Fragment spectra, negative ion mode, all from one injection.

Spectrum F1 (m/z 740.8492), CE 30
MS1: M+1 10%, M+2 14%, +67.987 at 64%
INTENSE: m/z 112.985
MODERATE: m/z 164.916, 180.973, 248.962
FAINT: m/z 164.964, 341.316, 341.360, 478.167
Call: Likely salt cluster ion: C11H11O22Na9K-. Elutes at 47 s.

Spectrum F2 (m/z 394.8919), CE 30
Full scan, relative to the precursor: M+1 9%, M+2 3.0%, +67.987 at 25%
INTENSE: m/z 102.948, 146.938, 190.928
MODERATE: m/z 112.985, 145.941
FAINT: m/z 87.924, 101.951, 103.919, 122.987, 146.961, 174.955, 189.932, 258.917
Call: Likely inorganic or metal-containing ion. Elutes at 46 s.

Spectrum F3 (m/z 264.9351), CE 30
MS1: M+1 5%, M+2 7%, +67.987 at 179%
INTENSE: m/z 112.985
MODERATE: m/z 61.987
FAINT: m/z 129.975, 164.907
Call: Likely inorganic or metal-containing ion. This scan alone may not settle the call. Elutes at 47 s.

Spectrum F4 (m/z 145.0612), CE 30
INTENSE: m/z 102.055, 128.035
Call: Ion formula probably C5H9N2O3-. The spectrum may be mixed. Elutes at 50 s.

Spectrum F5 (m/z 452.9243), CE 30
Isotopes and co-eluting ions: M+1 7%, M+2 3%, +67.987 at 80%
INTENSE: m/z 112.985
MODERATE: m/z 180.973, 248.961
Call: Likely inorganic or metal-containing ion. Elutes at 45 s.

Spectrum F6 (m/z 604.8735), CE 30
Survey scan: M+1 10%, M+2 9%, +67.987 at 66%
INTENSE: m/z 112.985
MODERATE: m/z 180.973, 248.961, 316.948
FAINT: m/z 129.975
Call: Likely inorganic or metal-containing ion. Elutes at 46 s.

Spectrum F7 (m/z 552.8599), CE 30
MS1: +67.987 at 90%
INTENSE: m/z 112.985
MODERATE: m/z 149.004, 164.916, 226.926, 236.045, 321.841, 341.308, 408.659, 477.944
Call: Likely inorganic or metal-containing ion. Elutes at 47 s.

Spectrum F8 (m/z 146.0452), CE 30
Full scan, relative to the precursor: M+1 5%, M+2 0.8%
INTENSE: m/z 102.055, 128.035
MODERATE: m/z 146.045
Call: Ion formula probably C5H8NO4-. Possibly formed in the source. Elutes at 50 s.

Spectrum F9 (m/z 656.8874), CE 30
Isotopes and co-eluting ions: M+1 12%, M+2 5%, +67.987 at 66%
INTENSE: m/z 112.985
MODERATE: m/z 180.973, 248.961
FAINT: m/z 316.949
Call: Likely inorganic or metal-containing ion. Elutes at 46 s.

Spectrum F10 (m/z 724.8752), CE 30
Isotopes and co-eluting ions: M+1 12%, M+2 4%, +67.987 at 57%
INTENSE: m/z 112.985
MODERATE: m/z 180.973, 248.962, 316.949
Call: Likely salt cluster ion: C11H7O18F6Na8-. Elutes at 46 s.

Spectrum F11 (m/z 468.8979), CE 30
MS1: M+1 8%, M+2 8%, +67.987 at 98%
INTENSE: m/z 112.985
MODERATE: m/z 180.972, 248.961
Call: Likely salt cluster ion: C7H3O10F6Na3K-. Elutes at 46 s.

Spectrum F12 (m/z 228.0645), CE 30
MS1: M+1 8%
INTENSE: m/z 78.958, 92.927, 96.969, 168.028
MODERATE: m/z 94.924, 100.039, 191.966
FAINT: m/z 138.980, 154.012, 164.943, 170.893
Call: The ion is C6H15NO6P-. This scan alone may not settle the call. Much of the strong signal is not assigned to this ion. Elutes at 49 s.

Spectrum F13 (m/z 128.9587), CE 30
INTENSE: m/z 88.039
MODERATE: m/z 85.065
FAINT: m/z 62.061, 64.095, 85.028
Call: Ion formula probably C3HN2S2-. The spectrum may be mixed. Elutes at 49 s.

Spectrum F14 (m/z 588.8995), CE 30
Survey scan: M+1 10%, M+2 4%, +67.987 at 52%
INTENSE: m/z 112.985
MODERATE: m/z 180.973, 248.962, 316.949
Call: Likely inorganic or metal-containing ion. Elutes at 45 s.

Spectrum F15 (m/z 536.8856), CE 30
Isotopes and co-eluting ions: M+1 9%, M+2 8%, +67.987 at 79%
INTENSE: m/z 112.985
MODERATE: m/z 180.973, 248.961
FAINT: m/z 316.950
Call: Likely inorganic or metal-containing ion. Elutes at 46 s.

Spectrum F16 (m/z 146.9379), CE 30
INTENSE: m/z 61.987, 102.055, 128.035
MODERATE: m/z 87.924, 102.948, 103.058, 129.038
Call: Likely inorganic or metal-containing ion. This scan alone may not settle the call. Elutes at 48 s.

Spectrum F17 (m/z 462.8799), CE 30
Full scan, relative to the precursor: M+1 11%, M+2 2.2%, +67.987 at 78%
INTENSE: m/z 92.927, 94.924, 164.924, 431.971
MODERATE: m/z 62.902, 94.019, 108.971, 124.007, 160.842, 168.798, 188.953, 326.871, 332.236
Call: Likely inorganic or metal-containing ion. Elutes at 48 s.

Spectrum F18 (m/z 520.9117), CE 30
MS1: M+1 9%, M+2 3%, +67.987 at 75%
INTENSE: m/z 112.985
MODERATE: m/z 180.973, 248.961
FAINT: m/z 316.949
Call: Likely inorganic or metal-containing ion. Elutes at 45 s.

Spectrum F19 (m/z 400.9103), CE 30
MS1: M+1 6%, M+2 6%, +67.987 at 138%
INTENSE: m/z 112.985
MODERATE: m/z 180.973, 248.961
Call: Likely salt cluster ion: C6O6F9NaK-. Elutes at 47 s.

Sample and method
Organism or sample type: Homo sapiens
Acquired on: Thermo Q Exactive Orbitrap
Preparation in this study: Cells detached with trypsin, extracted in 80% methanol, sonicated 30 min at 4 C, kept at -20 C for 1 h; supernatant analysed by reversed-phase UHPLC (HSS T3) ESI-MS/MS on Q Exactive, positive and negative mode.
Sample: time: 24 h; material: cultured cells; strain: 5637 bladder cancer cell line; method: negative mode, reversed phase; chromatography: Reversed phase; Acquity UPLC HSS T3 (150 x 2.1mm,1.8um)
Title: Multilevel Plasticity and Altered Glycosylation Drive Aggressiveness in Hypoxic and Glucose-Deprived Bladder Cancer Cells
